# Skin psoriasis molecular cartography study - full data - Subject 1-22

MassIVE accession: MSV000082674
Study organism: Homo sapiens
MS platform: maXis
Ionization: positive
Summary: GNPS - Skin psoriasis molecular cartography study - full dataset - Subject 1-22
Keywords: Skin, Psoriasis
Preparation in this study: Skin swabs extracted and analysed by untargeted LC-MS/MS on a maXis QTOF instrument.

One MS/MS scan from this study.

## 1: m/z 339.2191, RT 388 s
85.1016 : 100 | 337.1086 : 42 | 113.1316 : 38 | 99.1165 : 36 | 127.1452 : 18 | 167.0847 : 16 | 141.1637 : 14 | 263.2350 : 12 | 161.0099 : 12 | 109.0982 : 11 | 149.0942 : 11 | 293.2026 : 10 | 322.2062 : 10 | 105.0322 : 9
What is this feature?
Best ion formula, uncertain: C16H35O5S+. Confidence 0.58.
Annotated peaks: 85.1016 C6H13+; 99.1165 C7H15+; 105.0322 C7H5O+; 113.1316 C8H17+; 141.1637 C10H21+
Possible structures for C16H34O5S [M+H]+ (probability): 2-tetradecoxyethyl hydrogen sulfate, CCCCCCCCCCCCCCOCCOS(=O)(=O)O: 0.38; 2-tetradecan-2-yloxyethyl hydrogen sulfate, CCCCCCCCCCCCC(C)OCCOS(=O)(=O)O: 0.05; other: 0.57
